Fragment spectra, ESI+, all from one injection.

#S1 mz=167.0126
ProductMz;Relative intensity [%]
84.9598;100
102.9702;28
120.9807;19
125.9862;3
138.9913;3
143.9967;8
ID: Reads as inorganic or metal-containing ion. Observed at 204 s.

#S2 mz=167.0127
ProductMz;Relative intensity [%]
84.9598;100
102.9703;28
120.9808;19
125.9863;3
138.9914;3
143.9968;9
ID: Reads as inorganic or metal-containing ion. Observed at 209 s.

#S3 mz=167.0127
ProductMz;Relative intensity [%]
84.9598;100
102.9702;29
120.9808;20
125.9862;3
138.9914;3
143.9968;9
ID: Reads as inorganic or metal-containing ion. Observed at 198 s.

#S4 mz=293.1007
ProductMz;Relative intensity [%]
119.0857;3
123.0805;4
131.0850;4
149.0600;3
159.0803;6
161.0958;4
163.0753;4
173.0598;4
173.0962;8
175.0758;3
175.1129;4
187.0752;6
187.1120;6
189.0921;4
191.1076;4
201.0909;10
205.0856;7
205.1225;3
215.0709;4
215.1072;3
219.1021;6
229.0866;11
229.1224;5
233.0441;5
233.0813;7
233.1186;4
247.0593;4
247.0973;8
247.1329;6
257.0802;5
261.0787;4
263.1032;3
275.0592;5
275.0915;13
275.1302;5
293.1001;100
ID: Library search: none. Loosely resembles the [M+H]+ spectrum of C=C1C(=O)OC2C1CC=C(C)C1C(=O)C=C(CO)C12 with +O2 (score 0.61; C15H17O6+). No confident formula. Precursor loses 2 H2O to 257.0802, C2H6O to 247.0593. Low-mass fragments fit 131.0850 C10H11+, 123.0805 C8H11O+, 119.0857 C9H11+. Observed at 216 s.

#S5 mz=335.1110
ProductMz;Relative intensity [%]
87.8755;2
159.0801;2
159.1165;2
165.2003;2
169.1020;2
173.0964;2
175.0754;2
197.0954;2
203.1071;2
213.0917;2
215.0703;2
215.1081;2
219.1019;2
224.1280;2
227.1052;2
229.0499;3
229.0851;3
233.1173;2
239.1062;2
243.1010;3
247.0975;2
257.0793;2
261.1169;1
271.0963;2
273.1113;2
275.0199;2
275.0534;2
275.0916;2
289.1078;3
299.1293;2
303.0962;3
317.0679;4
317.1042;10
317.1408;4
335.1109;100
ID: Best ion formula, uncertain: C17H19O7+. Possibly formed in the source. Observed at 214 s.

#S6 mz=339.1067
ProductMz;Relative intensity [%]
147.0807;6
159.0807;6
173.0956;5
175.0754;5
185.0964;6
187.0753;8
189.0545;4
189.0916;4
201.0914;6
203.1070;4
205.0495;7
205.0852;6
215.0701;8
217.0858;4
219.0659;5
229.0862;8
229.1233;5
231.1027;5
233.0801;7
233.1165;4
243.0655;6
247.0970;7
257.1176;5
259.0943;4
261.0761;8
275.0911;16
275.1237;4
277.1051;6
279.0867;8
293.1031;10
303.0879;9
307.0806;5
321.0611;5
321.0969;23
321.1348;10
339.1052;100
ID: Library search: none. No confident formula. Precursor loses H2O to 321.0969, CH4O to 307.0806, C2H4O2 to 279.0867, CH2O2 + H2O to 275.0911. Observed at 201 s.

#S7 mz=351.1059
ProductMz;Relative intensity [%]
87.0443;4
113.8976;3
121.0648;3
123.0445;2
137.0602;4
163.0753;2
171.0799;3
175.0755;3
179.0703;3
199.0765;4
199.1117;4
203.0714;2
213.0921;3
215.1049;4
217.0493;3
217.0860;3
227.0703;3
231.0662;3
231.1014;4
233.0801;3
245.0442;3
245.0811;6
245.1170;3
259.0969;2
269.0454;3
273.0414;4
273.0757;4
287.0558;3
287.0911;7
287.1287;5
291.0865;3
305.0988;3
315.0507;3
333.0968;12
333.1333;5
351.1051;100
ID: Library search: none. No confident formula. Precursor loses CH2O2 + H2O to 287.0911. Low-mass fragments fit 137.0602 C8H9O2+, 123.0445 C7H7O2+, 121.0648 C8H9O+, 87.0443 C4H7O2+. Observed at 202 s.

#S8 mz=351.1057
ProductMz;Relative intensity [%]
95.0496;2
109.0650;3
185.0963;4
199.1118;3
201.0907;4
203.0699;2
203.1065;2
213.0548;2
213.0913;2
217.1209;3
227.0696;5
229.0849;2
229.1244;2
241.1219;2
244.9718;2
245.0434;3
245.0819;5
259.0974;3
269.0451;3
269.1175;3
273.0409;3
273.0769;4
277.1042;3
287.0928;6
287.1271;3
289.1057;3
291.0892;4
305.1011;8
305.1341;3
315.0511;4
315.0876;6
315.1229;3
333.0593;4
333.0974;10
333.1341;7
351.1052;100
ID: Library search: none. No confident formula. Precursor loses CH2O2 to 305.1011, C2H2O3 to 277.1042. Low-mass fragments fit 109.0650 C7H9O+, 95.0496 C6H7O+. Observed at 212 s.

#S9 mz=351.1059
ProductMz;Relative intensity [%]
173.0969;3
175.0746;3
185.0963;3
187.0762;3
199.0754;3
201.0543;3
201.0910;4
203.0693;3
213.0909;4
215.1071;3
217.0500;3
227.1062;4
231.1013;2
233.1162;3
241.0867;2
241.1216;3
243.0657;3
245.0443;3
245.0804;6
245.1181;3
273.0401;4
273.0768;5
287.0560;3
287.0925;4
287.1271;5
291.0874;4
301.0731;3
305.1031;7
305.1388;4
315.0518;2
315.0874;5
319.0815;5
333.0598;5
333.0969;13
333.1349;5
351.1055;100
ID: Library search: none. No confident formula. Precursor loses C6H8O6 to 175.0746. Observed at 208 s.

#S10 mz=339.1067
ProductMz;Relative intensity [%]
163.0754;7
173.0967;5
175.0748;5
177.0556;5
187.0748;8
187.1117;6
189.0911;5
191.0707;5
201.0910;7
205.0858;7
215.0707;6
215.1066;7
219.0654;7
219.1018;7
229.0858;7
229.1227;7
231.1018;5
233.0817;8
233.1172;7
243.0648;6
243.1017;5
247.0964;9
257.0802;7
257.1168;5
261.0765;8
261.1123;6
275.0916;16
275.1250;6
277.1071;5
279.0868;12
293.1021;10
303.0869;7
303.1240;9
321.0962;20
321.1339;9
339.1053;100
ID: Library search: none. Tentative formulas, best first: C16H19O8+ 0.88. Assuming C16H19O8+: fragment formulas: 321.0962 C16H17O7+, 279.0868 C14H15O6+, 275.0916 C15H15O5+. Precursor loses H2O to 321.0962, CH2O2 to 293.1021, C2H4O2 to 279.0868, CH2O2 + H2O to 275.0916. Observed at 208 s.

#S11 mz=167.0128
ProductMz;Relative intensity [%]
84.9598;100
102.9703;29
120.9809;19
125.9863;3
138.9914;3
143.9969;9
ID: Reads as inorganic or metal-containing ion. Observed at 214 s.

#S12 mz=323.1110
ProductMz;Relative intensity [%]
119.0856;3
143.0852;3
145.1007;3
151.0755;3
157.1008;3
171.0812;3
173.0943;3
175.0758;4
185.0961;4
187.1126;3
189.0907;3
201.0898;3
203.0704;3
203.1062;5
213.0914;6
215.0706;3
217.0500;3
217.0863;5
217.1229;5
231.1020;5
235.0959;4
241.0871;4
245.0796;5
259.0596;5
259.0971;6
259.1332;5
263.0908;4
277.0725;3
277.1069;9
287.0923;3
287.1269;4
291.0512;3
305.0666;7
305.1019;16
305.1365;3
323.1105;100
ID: Assigned ions: 245.0796 C15H14FS+, 231.1020 C14H15O3+, 217.0863 C13H13O3+, 203.1062 C13H15O2+. Best ion formula, uncertain: C17H20FO3S+. Observed at 203 s.
Possible structures for C17H19FO3S [M+H]+ (probability): CCCC1(CC(=O)O)OCCc2c1sc1c(C)cc(F)cc21 0.10; other 0.90

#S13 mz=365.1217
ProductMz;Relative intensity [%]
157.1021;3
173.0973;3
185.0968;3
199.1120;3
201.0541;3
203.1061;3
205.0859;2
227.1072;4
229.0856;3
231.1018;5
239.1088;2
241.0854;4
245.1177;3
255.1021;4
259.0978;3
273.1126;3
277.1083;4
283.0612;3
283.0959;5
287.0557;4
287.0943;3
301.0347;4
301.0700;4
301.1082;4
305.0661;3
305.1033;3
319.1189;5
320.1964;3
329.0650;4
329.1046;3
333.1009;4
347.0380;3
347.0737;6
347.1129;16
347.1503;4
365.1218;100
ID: Best ion formula, uncertain: C18H21O8+. This scan alone may not settle the call. Observed at 216 s.

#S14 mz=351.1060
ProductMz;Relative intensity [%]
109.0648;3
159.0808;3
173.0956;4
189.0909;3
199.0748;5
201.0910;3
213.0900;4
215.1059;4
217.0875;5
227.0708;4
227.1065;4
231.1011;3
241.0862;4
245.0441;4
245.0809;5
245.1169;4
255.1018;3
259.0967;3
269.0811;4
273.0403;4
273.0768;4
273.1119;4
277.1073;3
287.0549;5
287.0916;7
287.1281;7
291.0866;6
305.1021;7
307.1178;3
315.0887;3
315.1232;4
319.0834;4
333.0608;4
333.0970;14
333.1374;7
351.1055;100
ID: Best ion formula, uncertain: C17H19O8+. Possibly formed in the source. Observed at 218 s.

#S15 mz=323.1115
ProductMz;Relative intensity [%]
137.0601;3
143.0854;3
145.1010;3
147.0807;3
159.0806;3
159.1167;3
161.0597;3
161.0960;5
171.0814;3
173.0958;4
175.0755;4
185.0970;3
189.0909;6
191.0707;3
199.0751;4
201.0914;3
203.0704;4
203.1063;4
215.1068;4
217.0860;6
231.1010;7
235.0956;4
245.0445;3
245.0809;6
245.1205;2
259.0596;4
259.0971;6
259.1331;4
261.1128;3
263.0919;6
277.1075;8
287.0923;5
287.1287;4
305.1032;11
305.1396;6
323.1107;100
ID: Best ion formula, uncertain: C16H19O7+. Possibly formed in the source. Observed at 215 s.

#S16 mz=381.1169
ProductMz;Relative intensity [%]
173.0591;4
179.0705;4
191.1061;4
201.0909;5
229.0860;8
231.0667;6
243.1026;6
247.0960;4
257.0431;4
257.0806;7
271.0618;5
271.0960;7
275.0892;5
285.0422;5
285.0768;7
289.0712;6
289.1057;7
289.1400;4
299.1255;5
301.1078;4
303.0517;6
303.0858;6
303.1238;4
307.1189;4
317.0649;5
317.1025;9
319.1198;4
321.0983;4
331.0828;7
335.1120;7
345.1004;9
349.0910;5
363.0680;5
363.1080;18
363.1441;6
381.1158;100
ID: Best ion formula, uncertain: C18H21O9+. Possibly formed in the source. Observed at 218 s.

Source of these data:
Source given for the study: environmental samples
Mass spectrometer: Q Exactive
Material: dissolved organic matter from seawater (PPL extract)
Extract: solid phase extraction (PPL), methanol
Method: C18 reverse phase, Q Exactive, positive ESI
Dataset: Lab ETNP 2017 and 2018
